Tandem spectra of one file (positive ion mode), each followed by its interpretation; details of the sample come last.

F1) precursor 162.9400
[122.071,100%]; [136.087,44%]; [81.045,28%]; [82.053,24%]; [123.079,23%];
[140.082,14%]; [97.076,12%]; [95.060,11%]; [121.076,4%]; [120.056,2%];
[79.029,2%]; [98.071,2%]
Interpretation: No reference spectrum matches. No formula scored well. RT 11.8 min.

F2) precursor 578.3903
[299.222,100%] "C17H31O4+"; [187.097,53%] "C9H15O4+"; [111.044,43%] "C6H7O2+"; [129.055,29%] "C6H9O3+"; [245.139,22%] "C12H21O5+";
[101.060,20%] "C5H9O2+"; [303.181,17%] "C15H27O6+"; [147.065,16%] "C6H11O4+"; [169.086,15%] "C9H13O3+"; [543.353,8%] "C29H51O9+";
[373.186,7%]; [83.049,7%] "C5H7O+"; [431.228,5%]; [227.129,5%] "C12H19O4+"; [485.312,4%] "C26H45O8+"
Interpretation: Tentative composition C29H56NO10+. This ion alone may not settle the call. (p = 0.74). RT 10.8 min.

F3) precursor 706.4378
[495.266,100%]; [607.393,58%]; [439.204,46%]; [551.329,44%]; [299.222,35%] "C17H31O4+";
[383.142,34%]; [663.458,34%]; [245.139,17%] "C12H21O5+"; [187.096,14%] "C9H15O4+"; [355.069,14%];
[327.078,13%]; [91.057,13%]; [111.044,12%] "C6H7O2+"; [299.061,12%] "C9H15O11+"; [359.028,12%];
[129.055,8%] "C6H9O3+"; [373.189,8%]; [431.228,7%] "C21H35O9+"; [89.060,7%] "C4H9O2+"; [415.038,6%];
[223.064,6%]; [184.073,5%]; [225.044,5%]; [167.056,5%] "C5H11O6+"; [121.065,5%] "C8H9O+";
[285.011,5%]; [247.207,5%] "C17H27O+"; [101.060,5%] "C5H9O2+"
Interpretation: Composition C35H64NO13+; not identified further. This scan alone may not settle the call. (p = 0.91). RT 10.9 min.

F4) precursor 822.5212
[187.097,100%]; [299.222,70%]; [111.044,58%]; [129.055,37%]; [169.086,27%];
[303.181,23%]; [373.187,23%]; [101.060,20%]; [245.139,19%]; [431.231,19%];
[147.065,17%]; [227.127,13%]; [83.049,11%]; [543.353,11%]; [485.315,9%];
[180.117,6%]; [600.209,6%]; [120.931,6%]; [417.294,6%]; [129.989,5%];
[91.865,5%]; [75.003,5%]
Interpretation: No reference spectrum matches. No formula scored well. Low-mass fragments fit 147.065 C6H11O4+, 129.055 C6H9O3+, 111.044 C6H7O2+, 101.060 C5H9O2+, 83.049 C5H7O+. RT 11.0 min.

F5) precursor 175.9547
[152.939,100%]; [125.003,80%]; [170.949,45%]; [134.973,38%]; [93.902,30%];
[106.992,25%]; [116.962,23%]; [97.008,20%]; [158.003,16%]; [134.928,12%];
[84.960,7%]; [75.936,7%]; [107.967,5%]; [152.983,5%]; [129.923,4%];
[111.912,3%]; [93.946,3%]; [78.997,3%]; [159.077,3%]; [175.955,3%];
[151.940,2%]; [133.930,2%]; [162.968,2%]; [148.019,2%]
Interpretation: Reads as inorganic or metal-containing ion. (p = 0.80). RT 0.7 min.

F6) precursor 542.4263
[117.091,100%] "C6H13O2+"; [175.133,28%] "C9H19O3+"; [101.096,15%] "C6H13O+"; [233.176,12%] "C12H25O4+"; [159.138,7%] "C9H19O2+";
[115.076,7%] "C6H11O2+"; [121.132,4%]; [328.823,4%]; [321.957,4%]; [209.148,4%]
Interpretation: Likely formula C27H56O9 ([M+NH4]+, ion C27H60NO9+). Class: Organooxygen compounds. (p = 0.85). RT 10.1 min.
Ranked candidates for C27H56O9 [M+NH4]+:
CCCOC(C)COC(C)COC(C)COC(C)COC(C)COC(C)COC(C)COC(C)CO, p=0.18
CC(O)COC(C)COC(C)COC(C)COC(C)COC(C)COC(C)COC(C)COC(C)C (in silico), p=0.15
other, p=0.67

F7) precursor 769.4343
[769.434,100%] "C38H66NaO14+ (precursor)"; [285.132,21%] "C12H22NaO6+"; [525.304,16%] "C26H46NaO9+"; [471.219,14%] "C21H36NaO10+"; [195.003,11%];
[111.044,9%] "C6H7O2+"; [511.250,8%]; [325.163,8%] "C15H26NaO6+"; [129.055,6%] "C6H9O3+"; [467.262,6%] "C23H40NaO8+";
[565.338,5%] "C31H49O9+"; [507.292,5%] "C26H44NaO8+"; [281.173,4%] "C14H26NaO4+"; [101.060,4%] "C5H9O2+"; [413.176,4%] "C27H25O4+";
[187.097,4%] "C9H15O4+"; [267.122,3%]; [95.086,2%] "C7H11+"; [202.772,2%]; [747.008,2%];
[737.265,2%]; [227.776,2%]; [381.436,2%]; [225.152,2%]; [169.086,2%] "C9H13O3+";
[266.780,2%]; [91.871,2%]; [91.045,2%]
Interpretation: Tentative composition C38H66NaO14+. (p = 0.65). RT 10.9 min.

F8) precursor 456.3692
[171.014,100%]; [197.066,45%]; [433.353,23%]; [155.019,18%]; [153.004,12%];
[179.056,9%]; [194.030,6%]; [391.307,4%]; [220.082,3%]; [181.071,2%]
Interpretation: Tentative composition C26H50NO5+. This scan alone may not settle the call. Much of the strong signal is not assigned to this ion. RT 11.7 min.

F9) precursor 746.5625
[89.060,100%] "C4H9O2+"; [133.086,57%] "C6H13O3+"; [177.112,18%] "C8H17O4+"; [85.101,16%] "C6H13+"; [87.044,12%] "C4H7O2+";
[117.091,10%] "C6H13O2+"; [746.572,6%] "C37H80NO13+ (precursor)"; [175.098,5%]; [182.154,5%] "C11H20NO+"; [99.117,5%] "C7H15+";
[283.175,5%] "C12H27O7+"; [545.316,4%]; [470.437,4%]; [344.898,4%]; [708.287,4%];
[465.434,4%]; [183.212,4%]; [149.120,4%]; [221.138,4%]; [159.116,3%]
Interpretation: Likely formula C37H76O13 ([M+NH4]+, ion C37H80NO13+). (p = 0.75). RT 11.0 min.
Ranked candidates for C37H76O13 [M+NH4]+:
CCCCCCCCCCCCCOCCOCCOCCOCCOCCOCCOCCOCCOCCOCCOCCOCCO, p=0.37
CC(C)CCCCCCCCCCOCCOCCOCCOCCOCCOCCOCCOCCOCCOCCOCCOCCO, p=0.04
other, p=0.59

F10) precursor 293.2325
[117.091,100%] "C6H13O2+"; [205.156,25%]; [275.162,24%]; [175.133,14%] "C9H19O3+"; [231.172,9%];
[247.168,6%]; [246.931,6%]; [177.090,6%]; [84.960,5%]; [101.097,4%] "C6H13O+";
[80.919,4%]; [79.019,4%]; [168.180,4%]
Interpretation: Likely formula C15H32O5 ([M+H]+, ion C15H33O5+). (p = 0.77). RT 7.7 min.
Ranked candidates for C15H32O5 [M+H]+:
CC(O)COC(C)COC(C)COC(C)COC(C)C, p=0.24
CCCOCC(C)OCC(C)OCC(C)OCC(C)O, p=0.05
CC(C)OC(C)COC(C)COC(C)COC(C)CO, p=0.04
2-[2-[2-(2-propoxypropoxy)propoxy]propoxy]propan-1-ol, CCCOC(C)COC(C)COC(C)COC(C)CO (in silico), p=0.03
other, p=0.64

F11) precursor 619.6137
[310.311,100%] "C20H40NO+"; [275.273,25%] "C20H35+"; [293.284,24%] "C20H37O+"; [97.101,17%] "C7H13+"; [83.086,16%] "C6H11+";
[109.101,13%] "C8H13+"; [81.070,12%] "C6H9+"; [95.086,11%] "C7H11+"; [135.117,11%] "C10H15+"; [149.133,11%] "C11H17+";
[111.081,10%] "C7H11O+"; [121.102,10%] "C9H13+"; [97.065,10%] "C6H9O+"; [114.092,9%] "C6H12NO+"; [163.148,8%] "C12H19+";
[100.076,7%] "C5H10NO+"; [85.101,6%] "C6H13+"; [271.908,5%]; [111.117,5%] "C8H15+"; [128.108,5%] "C7H14NO+";
[497.461,5%]; [107.086,5%] "C8H11+"; [254.866,5%]; [184.170,5%] "C11H22NO+"; [91.080,4%]
Interpretation: Tentative composition C40H79N2O2+. Class: Fatty Acyls. (p = 0.80). RT 11.8 min.

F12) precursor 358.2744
[358.275,100%] "C23H36NO2+ (precursor)"; [86.097,22%] "C5H12N+"; [131.070,12%]; [113.060,11%] "C6H9O2+"; [313.253,9%] "C22H33O+";
[317.207,8%]; [340.356,7%]; [114.092,6%] "C6H12NO+"; [95.086,5%] "C7H11+"; [85.065,4%] "C5H9O+";
[109.102,4%] "C8H13+"; [88.076,3%] "C4H10NO+"; [80.948,3%]; [123.117,3%] "C9H15+"; [219.219,3%];
[96.081,3%] "C6H10N+"; [182.780,2%]; [329.802,2%]
Interpretation: Tentative composition C23H36NO2+. (p = 0.59). RT 10.8 min.

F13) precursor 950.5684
[187.097,100%] "C9H15O4+"; [299.222,86%] "C17H31O4+"; [111.044,77%] "C6H7O2+"; [373.186,34%] "C18H29O8+"; [169.086,31%] "C9H13O3+";
[129.055,29%] "C6H9O3+"; [227.129,28%] "C12H19O4+"; [245.138,28%] "C12H21O5+"; [101.060,24%] "C5H9O2+"; [485.311,23%] "C26H45O8+";
[147.066,22%] "C6H11O4+"; [83.049,13%] "C5H7O+"; [431.225,13%] "C31H29NO+•"; [559.274,11%] "C27H43O12+"; [303.182,8%];
[668.406,7%]; [902.278,6%]; [356.175,6%]; [513.251,6%]; [143.113,5%]
Interpretation: Tentative composition C47H84NO18+. (p = 0.65). RT 11.0 min.

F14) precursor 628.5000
[89.060,100%] "C4H9O2+"; [133.086,69%] "C6H13O3+"; [177.112,25%] "C8H17O4+"; [415.254,19%] "C18H39O10+"; [87.044,6%] "C4H7O2+";
[327.201,3%]; [107.070,3%]; [131.070,3%]; [221.139,2%]
Interpretation: [M+NH4]+ of C32H66O10; a weak lead is CCCCCCCCCCCCCCOCCOCCOCCOCCOCCOCCOCCOCCOCCO or something close to it. (p = 0.66). RT 11.2 min.
Ranked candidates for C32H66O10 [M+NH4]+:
CCCCCCCCCCCCCCOCCOCCOCCOCCOCCOCCOCCOCCOCCO, p=0.66
other, p=0.34

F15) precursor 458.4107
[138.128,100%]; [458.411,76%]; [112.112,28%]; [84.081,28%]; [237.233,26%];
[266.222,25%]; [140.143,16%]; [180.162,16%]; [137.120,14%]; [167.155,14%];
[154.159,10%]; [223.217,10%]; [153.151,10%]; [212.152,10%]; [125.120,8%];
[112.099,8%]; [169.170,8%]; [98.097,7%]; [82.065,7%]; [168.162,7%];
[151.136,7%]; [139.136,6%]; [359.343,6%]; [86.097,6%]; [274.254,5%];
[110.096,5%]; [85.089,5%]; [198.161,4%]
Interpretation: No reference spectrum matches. Tentative formulas, best first: C29H52N3O+ (score 0.55, explains 96%). Top candidate: [M+H]+ of C29H51N3O. If C29H52N3O+: assigned ions: 359.343 C24H43N2+, 274.254 C19H32N+, 266.222 C15H28N3O+, 237.233 C15H29N2+, 223.217 C14H27N2+, 198.161 C10H20N3O+, 169.170 C10H21N2+, 167.155 C10H19N2+, 154.159 C10H20N+, 140.143 C9H18N+, 138.128 C9H16N+, 112.112 C7H14N+, 110.096 C7H12N+, 98.097 C6H12N+, 86.097 C5H12N+, 84.081 C5H10N+, 82.065 C5H8N+. RT 10.2 min.

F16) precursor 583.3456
[583.346,100%] "C29H52NaO10+ (precursor)"; [285.131,28%] "C12H22NaO6+"; [325.163,13%] "C15H26NaO6+"; [111.044,4%] "C6H7O2+"; [299.222,2%] "C17H31O4+";
[129.055,2%] "C6H9O3+"; [471.221,2%] "C21H36NaO10+"; [379.246,2%] "C20H36NaO5+"; [101.060,2%] "C5H9O2+"; [525.305,1%];
[187.096,1%] "C9H15O4+"; [169.086,1%]; [281.171,1%]; [467.263,1%]; [157.083,1%];
[83.049,1%]; [147.065,1%]
Interpretation: Tentative composition C29H52NaO10+. This ion alone may not settle the call. (p = 0.70). RT 10.8 min.

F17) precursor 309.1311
[309.131,100%] "C14H22NaO6+ (precursor)"; [125.096,3%] "C8H13O+"; [81.886,3%]
Interpretation: Tentative composition C14H22NaO6+. This ion alone may not settle the call. (p = 0.55). RT 8.7 min.

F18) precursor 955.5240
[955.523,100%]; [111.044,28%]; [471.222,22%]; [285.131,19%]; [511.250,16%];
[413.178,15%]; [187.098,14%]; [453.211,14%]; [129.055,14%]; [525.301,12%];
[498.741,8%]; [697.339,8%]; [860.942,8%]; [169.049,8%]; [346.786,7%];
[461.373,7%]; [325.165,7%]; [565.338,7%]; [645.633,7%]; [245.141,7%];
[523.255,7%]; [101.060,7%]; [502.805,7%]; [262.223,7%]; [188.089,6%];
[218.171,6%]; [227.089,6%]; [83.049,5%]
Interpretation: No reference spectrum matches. No formula scored well. Low-mass fragments fit 129.055 C6H9O3+, 111.044 C6H7O2+, 101.060 C5H9O2+, 83.049 C5H7O+. RT 11.0 min.

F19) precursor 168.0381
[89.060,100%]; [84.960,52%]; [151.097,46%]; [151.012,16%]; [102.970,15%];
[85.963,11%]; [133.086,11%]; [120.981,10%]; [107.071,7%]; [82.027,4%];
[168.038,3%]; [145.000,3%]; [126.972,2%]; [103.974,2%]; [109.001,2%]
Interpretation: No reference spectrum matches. No formula scored well. Precursor loses NH3 to 151.012. Low-mass fragments fit 89.060 C4H9O2+. Often a marker: 89.060 (polyethylene glycol unit); isomers are possible. RT 1.1 min.

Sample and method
MS platform: Q Exactive
Method: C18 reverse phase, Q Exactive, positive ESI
Run type: pooled QC
Study: Lab ETNP 2017 and 2018
Accession: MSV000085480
